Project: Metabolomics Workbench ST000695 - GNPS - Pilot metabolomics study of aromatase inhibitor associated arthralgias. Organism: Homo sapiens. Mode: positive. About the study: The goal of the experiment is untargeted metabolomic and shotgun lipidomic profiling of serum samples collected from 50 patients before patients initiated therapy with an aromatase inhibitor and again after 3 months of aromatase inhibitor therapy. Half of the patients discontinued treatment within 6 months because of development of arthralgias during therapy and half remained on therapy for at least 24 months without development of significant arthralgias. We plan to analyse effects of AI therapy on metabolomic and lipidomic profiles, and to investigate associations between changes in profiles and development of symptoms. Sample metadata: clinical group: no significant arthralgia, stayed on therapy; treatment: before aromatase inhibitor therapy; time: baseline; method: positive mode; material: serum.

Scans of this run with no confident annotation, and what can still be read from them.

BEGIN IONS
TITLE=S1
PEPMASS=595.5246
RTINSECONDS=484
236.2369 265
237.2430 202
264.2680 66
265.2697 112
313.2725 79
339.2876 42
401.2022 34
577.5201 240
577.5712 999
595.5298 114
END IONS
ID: Best ion formula, uncertain: C37H71O5+. Much of the strong signal is not assigned to this ion.

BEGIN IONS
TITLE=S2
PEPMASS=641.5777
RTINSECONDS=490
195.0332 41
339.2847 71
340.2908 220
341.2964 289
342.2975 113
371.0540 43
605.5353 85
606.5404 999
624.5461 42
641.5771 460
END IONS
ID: Best ion formula, uncertain: C41H78NaO3+. This ion alone may not settle the call.

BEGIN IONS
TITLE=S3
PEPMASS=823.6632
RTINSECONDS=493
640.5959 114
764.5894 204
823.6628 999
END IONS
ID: Lipid SM 41:1;O2 (C46H93N2O6P, [M+Na]+); chains and positions are not fixed.
Annotated peaks: 764.5894 C43H84NNaO6P+ (loss of C3H9N) | 823.6628 precursor

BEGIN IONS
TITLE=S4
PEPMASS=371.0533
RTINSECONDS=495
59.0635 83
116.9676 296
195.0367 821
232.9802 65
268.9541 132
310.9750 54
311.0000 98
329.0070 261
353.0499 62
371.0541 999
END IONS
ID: Reads as metal adduct ion. A better scan would help confirm this.

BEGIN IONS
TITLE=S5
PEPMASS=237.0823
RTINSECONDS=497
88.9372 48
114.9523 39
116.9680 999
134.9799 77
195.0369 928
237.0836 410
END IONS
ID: Likely calcium adduct ion: CaC8H21O3S+.

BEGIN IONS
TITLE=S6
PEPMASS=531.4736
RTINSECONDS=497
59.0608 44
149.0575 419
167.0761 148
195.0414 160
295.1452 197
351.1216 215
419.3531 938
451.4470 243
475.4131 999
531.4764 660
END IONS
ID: Likely Irganox 1076, CCCCCCCCCCCCCCCCCCOC(=O)CCc1cc(C(C)(C)C)c(O)c(C(C)(C)C)c1 or a close isomer (C35H62O3, [M+H]+). Class: Fatty Acyls. A better scan would help confirm this.
Annotated peaks: 419.3531 C27H47O3+ | 451.4470 C30H59O2+ (loss of C5H4O) | 475.4131 C31H55O3+ (loss of C4H8) | 531.4764 precursor
Structure candidates for C35H62O3 [M+H]+, most likely first: Irganox 1076, CCCCCCCCCCCCCCCCCCOC(=O)CCc1cc(C(C)(C)C)c(O)c(C(C)(C)C)c1: 71% | something else: 29%

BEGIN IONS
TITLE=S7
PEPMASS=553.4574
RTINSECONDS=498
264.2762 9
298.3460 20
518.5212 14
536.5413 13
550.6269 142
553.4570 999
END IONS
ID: Best ion formula, uncertain: C35H62NaO3+. This ion alone may not settle the call.

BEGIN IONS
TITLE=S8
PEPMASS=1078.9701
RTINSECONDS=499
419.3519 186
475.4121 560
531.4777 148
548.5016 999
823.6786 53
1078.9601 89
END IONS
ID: The ion is C70H128NO6+. This ion alone may not settle the call. Much of the strong signal is not assigned to this ion.

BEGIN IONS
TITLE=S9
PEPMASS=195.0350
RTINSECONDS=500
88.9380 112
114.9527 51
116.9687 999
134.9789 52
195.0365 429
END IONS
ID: Reads as inorganic or metal-containing ion.

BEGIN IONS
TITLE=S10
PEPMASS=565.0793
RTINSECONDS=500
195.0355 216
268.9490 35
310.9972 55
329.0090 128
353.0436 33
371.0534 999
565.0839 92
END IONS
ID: Formula candidates: C16H27N2O16P2+ (score 0.15, explains 96%).

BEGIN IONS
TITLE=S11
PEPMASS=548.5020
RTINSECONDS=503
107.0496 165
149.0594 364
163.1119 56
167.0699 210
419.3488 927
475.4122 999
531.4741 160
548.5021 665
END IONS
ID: Likely Irganox 1076, CCCCCCCCCCCCCCCCCCOC(=O)CCc1cc(C(C)(C)C)c(O)c(C(C)(C)C)c1 or a close isomer (C35H62O3, [M+NH4]+).
Annotated peaks: 107.0496 C7H7O+ | 149.0594 C9H9O2+ | 163.1119 C11H15O+ | 167.0699 C9H11O3+ | 419.3488 C27H47O3+ | 475.4122 C31H55O3+ (loss of C4H11N) | 531.4741 C35H63O3+ (loss of NH3) | 548.5021 precursor
Structure candidates for C35H62O3 [M+NH4]+, most likely first: Irganox 1076, CCCCCCCCCCCCCCCCCCOC(=O)CCc1cc(C(C)(C)C)c(O)c(C(C)(C)C)c1: 77% | octadecyl 3-(2,3-ditert-butyl-4-hydroxyphenyl)propanoate, CCCCCCCCCCCCCCCCCCOC(=O)CCc1ccc(O)c(C(C)(C)C)c1C(C)(C)C: 3% | something else: 20%

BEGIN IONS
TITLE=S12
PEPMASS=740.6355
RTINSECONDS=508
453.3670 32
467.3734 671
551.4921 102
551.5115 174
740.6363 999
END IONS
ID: Best ion formula, uncertain: C44H86NO7+.
Annotated peaks: 467.3734 C28H51O5+ | 740.6363 precursor

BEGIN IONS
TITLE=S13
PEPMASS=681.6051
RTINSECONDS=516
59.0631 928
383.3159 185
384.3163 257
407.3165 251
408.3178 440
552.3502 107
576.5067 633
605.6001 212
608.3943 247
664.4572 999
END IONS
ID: Best ion formula, uncertain: C41H81N2O5+. This ion alone may not settle the call.

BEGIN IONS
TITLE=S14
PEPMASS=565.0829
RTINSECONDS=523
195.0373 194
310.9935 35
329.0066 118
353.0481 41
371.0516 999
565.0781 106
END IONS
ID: Formula candidates: C19H28NaO14P2+ (score 0.15, explains 100%).

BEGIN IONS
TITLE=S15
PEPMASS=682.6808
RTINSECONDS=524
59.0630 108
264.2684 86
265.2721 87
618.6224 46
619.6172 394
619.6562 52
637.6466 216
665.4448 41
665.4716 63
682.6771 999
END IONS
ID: Formula candidates: C47H88NO+ (score 0.30, explains 33%).

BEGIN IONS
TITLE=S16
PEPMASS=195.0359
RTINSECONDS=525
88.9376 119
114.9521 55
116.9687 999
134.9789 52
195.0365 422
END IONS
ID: Reads as inorganic or metal-containing ion.

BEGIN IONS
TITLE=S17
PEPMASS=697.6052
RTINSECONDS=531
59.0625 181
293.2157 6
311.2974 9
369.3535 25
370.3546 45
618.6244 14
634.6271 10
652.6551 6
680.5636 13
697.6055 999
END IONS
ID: Best ion formula, uncertain: C41H81N2O6+. This ion alone may not settle the call.

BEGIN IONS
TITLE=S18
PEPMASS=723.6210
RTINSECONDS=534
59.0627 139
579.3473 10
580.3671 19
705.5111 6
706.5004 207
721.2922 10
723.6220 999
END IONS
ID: Best ion formula, uncertain: C43H83N2O6+. This ion alone may not settle the call.

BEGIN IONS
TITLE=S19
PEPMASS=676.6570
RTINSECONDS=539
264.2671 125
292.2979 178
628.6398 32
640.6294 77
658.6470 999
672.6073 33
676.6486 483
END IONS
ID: Tentatively the lipid Cer 44:2;O2 (C44H85NO3, [M+H]+).
Annotated peaks: 264.2671 C18H34N+ | 292.2979 C20H38N+ | 658.6470 C44H84NO2+ (loss of H2O)

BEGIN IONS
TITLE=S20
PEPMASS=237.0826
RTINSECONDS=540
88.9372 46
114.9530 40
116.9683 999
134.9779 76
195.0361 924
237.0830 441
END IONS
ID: Likely calcium adduct ion: CaC8H21O3S+.

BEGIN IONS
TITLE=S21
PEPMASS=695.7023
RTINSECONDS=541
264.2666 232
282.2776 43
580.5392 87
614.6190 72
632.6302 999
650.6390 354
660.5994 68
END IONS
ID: Best ion formula, uncertain: C44H91N2O3+.
Annotated peaks: 264.2666 C18H34N+ | 282.2776 C18H36NO+ | 614.6190 C42H80NO+ (loss of C2H11NO2) | 632.6302 C42H82NO2+ (loss of C2H9NO) | 650.6390 C42H84NO3+ (loss of C2H7N)

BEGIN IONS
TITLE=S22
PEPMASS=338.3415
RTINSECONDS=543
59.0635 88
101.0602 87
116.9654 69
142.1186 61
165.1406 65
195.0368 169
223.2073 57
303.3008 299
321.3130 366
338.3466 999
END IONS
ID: Not annotated.

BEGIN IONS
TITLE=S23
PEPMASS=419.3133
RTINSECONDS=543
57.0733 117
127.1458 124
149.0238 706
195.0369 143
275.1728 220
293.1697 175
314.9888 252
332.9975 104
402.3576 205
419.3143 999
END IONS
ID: The ion is C26H43O4+.

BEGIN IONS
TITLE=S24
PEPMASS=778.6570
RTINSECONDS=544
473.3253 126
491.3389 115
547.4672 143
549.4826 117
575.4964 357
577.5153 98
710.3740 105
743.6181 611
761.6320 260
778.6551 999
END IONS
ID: Mass differences fit NH3 to 761.6320, H2O + NH3 to 743.6181.

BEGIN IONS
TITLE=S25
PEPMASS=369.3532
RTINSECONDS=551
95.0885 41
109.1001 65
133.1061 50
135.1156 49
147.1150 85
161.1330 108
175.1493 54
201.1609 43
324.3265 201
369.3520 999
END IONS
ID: Best ion formula, uncertain: C27H45+.

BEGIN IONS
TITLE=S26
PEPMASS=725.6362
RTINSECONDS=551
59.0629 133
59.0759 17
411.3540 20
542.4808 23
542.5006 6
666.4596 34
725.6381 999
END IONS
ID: The ion is C43H85N2O6+. This ion alone may not settle the call.

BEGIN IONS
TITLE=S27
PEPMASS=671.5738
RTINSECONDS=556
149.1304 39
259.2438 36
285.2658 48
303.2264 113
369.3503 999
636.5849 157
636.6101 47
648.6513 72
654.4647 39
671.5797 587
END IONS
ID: Best ion formula, uncertain: C45H76NaO2+. The call may need more than this one scan.

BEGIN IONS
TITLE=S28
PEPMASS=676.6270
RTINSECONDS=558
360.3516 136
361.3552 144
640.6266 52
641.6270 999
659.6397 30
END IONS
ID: Reads as inorganic or metal-containing ion.

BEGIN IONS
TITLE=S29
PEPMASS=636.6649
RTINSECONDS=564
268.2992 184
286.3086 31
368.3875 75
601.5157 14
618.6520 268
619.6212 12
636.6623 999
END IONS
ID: [M+H]+ of C42H85NO2; a weak lead is N-[(2S,3R)-3-hydroxyoctadecan-2-yl]tetracosanamide, CCCCCCCCCCCCCCCCCCCCCCCC(=O)NC(C)C(O)CCCCCCCCCCCCCCC or something close to it.
Annotated peaks: 268.2992 C18H38N+ | 286.3086 C18H40NO+ | 368.3875 C24H50NO+ | 618.6520 C42H84NO+ (loss of H2O) | 636.6623 precursor
Structure candidates for C42H85NO2 [M+H]+, most likely first: N-[(2S,3R)-3-hydroxyoctadecan-2-yl]tetracosanamide, CCCCCCCCCCCCCCCCCCCCCCCC(=O)NC(C)C(O)CCCCCCCCCCCCCCC: 53% | N-(1-hydroxyoctadecan-2-yl)tetracosanamide, CCCCCCCCCCCCCCCCCCCCCCCC(=O)NC(CO)CCCCCCCCCCCCCCCC: 5% | something else: 42%

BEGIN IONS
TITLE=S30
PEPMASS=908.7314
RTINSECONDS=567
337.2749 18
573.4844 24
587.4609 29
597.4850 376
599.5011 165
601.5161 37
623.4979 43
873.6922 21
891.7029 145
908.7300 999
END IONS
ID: C57H98NO7+; most likely C57H94O7 as [M+NH4]+. No structure assigned.
Annotated peaks: 337.2749 C21H37O3+ | 573.4844 C37H65O4+ | 597.4850 C39H65O4+ | 599.5011 C39H67O4+ | 601.5161 C39H69O4+ | 623.4979 C41H67O4+ | 873.6922 C57H93O6+ (loss of H2O + NH3) | 891.7029 C57H95O7+ (loss of NH3) | 908.7300 precursor

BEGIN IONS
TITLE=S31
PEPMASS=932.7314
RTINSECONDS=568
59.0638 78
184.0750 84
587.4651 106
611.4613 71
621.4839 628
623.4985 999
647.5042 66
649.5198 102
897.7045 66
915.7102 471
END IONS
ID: Best ion formula, uncertain: C59H98NO7+.
Annotated peaks: 184.0750 C12H10NO+ | 587.4651 C37H63O5+ | 611.4613 C39H63O5+ | 621.4839 C41H65O4+ | 623.4985 C41H67O4+ | 647.5042 C43H67O4+ | 649.5198 C43H69O4+ | 897.7045 C59H93O6+ (loss of H2O + NH3) | 915.7102 C59H95O7+ (loss of NH3)

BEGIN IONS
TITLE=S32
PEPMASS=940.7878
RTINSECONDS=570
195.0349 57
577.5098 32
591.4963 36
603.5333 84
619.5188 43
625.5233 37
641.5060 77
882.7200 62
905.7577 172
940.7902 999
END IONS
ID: Best ion formula, uncertain: C59H106NO7+. A better scan would help confirm this.
Annotated peaks: 591.4963 C37H67O5+ | 603.5333 C39H71O4+ | 625.5233 C41H69O4+ | 882.7200 C55H96NO7+ (loss of C4H10) | 905.7577 C59H101O6+ (loss of H2O + NH3) | 940.7902 precursor

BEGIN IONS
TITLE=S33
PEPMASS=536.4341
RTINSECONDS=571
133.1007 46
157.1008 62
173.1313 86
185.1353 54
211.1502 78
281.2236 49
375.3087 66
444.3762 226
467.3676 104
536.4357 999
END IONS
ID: Not annotated.

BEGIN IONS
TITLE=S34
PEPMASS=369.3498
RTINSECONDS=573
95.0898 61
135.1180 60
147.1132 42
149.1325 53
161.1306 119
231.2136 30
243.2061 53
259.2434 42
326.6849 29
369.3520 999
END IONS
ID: The ion is C27H45+.
